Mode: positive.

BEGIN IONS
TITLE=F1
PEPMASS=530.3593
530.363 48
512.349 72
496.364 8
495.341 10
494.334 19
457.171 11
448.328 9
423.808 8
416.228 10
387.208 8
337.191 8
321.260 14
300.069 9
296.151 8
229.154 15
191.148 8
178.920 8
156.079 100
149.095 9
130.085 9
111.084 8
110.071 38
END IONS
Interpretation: Likely formula C30H47N3O5 ([M+H]+, ion C30H48N3O5+). It comes off at 3.9 min.
Structure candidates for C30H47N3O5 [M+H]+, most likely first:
His-CDCA, CC(CCC(=O)NC(Cc1cnc[nH]1)C(=O)O)C1CCC2C3C(O)CC4CC(O)CCC4(C)C3CCC12C: 0.14
His-DCA, CC(CCC(=O)NC(Cc1cnc[nH]1)C(=O)O)C1CCC2C3CCC4CC(O)CCC4(C)C3CC(O)C12C: 0.04
none of these: 0.82
Peaks:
530.363 C30H48N3O5+ precursor
512.349 C30H46N3O4+ (loss of H2O)
296.151 C15H22NO5+
229.154 C11H21N2O3+
110.071 C5H8N3+

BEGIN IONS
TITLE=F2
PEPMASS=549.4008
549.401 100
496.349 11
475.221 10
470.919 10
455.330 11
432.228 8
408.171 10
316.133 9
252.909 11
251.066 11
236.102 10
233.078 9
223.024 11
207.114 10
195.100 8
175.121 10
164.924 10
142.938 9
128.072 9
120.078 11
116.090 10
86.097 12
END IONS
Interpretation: Composition C30H53N4O5+; not identified further. This scan alone may not settle the call. It comes off at 4.0 min.

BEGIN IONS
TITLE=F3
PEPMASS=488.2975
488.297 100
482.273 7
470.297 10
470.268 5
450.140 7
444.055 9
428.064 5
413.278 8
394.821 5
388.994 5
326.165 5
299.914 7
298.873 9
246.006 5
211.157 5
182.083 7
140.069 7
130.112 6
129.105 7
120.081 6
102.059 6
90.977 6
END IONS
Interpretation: Composition C26H43NNaO6+; not identified further. This scan alone may not settle the call. It comes off at 4.2 min.

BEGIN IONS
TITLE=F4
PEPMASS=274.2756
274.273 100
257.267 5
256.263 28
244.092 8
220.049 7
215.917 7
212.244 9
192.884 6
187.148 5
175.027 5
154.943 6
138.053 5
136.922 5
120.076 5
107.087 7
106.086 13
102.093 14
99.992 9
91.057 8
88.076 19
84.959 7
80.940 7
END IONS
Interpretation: Composition C16H36NO2+; not identified further. This scan alone may not settle the call. It comes off at 4.3 min.

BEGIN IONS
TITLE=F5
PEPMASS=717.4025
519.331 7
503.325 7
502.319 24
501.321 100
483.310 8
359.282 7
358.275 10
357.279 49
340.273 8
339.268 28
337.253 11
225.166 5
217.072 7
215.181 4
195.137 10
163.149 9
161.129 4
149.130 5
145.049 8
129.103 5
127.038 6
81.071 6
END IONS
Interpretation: Likely formula C36H60O14 ([M+H]+, ion C36H61O14+). It comes off at 4.4 min.

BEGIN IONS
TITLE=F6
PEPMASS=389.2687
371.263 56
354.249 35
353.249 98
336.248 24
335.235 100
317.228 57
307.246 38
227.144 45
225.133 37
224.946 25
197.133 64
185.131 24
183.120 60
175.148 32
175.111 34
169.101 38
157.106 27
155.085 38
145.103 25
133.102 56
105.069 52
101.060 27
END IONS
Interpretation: Composition C24H37O4+; not identified further. It comes off at 4.4 min.

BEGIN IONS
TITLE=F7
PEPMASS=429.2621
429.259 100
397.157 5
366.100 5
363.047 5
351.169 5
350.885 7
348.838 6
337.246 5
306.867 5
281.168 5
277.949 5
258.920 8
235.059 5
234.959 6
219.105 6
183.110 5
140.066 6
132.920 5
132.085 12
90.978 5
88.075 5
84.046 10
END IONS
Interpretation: Best ion formula, uncertain: C24H38NaO5+. This scan alone may not settle the call. It comes off at 4.4 min.

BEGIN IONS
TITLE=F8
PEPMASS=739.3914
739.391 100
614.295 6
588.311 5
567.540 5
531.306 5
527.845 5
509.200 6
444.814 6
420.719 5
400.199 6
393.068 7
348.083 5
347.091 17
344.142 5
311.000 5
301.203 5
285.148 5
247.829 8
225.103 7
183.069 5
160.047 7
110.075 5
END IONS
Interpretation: Best ion formula, uncertain: C36H60NaO14+. This ion alone may not settle the call. It comes off at 4.4 min.

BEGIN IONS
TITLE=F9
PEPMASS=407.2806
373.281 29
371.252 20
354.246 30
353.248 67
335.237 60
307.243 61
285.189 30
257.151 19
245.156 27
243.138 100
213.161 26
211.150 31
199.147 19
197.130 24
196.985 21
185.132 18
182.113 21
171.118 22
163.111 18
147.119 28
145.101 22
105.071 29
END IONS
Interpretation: Composition C24H39O5+; not identified further. This scan alone may not settle the call. Much of the strong signal is not assigned to this ion. It comes off at 4.4 min.

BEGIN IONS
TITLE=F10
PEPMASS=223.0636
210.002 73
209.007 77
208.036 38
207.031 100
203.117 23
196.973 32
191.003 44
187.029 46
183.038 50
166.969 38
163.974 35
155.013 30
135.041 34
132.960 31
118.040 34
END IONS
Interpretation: Best ion formula, uncertain: C9H19S3+. This scan alone may not settle the call. Much of the strong signal is not assigned to this ion. It comes off at 4.5 min.

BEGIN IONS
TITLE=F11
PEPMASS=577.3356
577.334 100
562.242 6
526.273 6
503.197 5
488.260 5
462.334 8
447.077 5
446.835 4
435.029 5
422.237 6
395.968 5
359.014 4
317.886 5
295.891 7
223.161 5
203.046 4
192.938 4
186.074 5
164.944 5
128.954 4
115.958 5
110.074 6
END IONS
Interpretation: Composition C30H50NaO9+; not identified further. This ion alone may not settle the call. It comes off at 4.8 min.

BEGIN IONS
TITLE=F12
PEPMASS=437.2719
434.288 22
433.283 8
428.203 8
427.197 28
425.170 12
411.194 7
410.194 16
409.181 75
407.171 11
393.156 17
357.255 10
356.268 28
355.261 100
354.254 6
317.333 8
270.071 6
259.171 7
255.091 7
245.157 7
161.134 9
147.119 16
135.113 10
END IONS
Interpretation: Best ion formula, uncertain: C25H41O4S+. This scan alone may not settle the call. Much of the strong signal is not assigned to this ion. It comes off at 4.9 min.

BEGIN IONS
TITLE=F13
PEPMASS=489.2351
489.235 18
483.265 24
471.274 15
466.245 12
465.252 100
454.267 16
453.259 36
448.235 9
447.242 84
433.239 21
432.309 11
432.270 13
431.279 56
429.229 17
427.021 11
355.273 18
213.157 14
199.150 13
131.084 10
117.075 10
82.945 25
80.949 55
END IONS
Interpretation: Mass differences fit HCl to 453.259. It comes off at 4.9 min.

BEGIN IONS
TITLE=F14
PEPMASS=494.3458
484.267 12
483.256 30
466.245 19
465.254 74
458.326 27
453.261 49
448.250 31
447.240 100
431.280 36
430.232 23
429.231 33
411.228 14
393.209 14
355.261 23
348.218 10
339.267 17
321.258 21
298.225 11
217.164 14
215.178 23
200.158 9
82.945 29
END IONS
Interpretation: Composition C28H48NO6+; not identified further. This scan alone may not settle the call. Much of the strong signal is not assigned to this ion. It comes off at 5.0 min.

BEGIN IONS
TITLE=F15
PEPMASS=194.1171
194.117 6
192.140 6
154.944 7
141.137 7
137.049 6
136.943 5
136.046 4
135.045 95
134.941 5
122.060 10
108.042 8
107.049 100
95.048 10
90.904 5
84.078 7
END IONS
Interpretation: Composition C11H16NO2+; not identified further. This scan alone may not settle the call. It comes off at 5.1 min.
Structure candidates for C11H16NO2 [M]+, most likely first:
(4-carboxyphenyl)methyl-trimethylazanium, C[N+](C)(C)Cc1ccc(C(=O)O)cc1: 0.24
none of these: 0.76
Peaks:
194.117 C11H16NO2+ precursor
122.060 C7H8NO+ (loss of C4H8O)
107.049 C7H7O+ (loss of C4H9NO)
95.048 C6H7O+ (loss of C5H9NO)

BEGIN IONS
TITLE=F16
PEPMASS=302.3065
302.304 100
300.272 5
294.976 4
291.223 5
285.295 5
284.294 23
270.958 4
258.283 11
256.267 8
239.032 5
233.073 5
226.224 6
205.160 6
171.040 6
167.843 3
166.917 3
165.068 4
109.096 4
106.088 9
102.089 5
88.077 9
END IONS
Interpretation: Likely formula C18H39NO2 ([M+H]+, ion C18H40NO2+). It comes off at 5.1 min.

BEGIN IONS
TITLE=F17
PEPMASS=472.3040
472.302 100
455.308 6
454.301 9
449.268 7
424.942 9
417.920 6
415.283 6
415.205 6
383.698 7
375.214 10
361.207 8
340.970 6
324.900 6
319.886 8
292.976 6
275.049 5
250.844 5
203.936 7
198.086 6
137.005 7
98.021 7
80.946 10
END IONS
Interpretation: Composition C26H43NNaO5+; not identified further. This scan alone may not settle the call. It comes off at 5.1 min.

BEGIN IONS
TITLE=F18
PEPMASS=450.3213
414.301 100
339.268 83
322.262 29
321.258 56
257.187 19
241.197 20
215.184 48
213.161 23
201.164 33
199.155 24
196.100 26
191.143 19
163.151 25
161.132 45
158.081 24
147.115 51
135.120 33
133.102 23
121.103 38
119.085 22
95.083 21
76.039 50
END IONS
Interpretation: Likely formula C26H43NO5 ([M+H]+, ion C26H44NO5+). It comes off at 5.1 min.

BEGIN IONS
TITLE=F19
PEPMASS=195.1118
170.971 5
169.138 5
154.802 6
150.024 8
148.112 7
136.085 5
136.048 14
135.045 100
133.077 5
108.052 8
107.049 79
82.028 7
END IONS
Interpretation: Likely formula C10H14N2O2 ([M+H]+, ion C10H15N2O2+). It comes off at 5.3 min.
Structure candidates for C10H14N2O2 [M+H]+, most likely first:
4-[(2-aminoethylamino)methyl]benzoic acid, NCCNCc1ccc(C(=O)O)cc1: 0.10
2-aminoethyl 4-(aminomethyl)benzoate, NCCOC(=O)c1ccc(CN)cc1: 0.05
none of these: 0.85
Peaks:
135.045 C8H7O2+ (loss of C2H8N2)
107.049 C7H7O+ (loss of C3H8N2O)
82.028 C4H4NO+

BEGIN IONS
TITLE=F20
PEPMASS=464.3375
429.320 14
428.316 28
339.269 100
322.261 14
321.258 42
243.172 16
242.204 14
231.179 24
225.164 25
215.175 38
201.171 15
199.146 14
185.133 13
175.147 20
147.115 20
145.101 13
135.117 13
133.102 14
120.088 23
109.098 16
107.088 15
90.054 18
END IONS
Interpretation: Composition C27H46NO5+; not identified further. It comes off at 5.3 min.

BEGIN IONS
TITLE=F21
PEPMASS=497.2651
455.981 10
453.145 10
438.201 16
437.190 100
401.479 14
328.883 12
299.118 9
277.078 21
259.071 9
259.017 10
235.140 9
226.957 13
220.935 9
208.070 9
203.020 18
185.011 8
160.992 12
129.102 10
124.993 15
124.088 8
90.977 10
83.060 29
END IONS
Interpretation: Best ion formula, uncertain: C28H37N2O6+. Much of the strong signal is not assigned to this ion. It comes off at 5.5 min.

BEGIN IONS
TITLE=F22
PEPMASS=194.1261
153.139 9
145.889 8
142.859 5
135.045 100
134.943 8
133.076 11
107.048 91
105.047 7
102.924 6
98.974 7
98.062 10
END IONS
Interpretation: Unknown. It comes off at 5.6 min.

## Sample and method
Source given for the study: multiple bacteria species
MS platform: maXis
Study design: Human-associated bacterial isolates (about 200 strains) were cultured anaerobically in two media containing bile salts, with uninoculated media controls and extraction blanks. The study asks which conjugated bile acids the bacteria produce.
Run details: method: polar C18 reverse phase, positive ESI, maXis Q-ToF; strain: Bifidobacterium sp. 12_1_47BFAA; medium: reinforced clostridial medium with bile salts; material: bacterial culture; time: 72 h anaerobic incubation; extract: methanol
Dataset: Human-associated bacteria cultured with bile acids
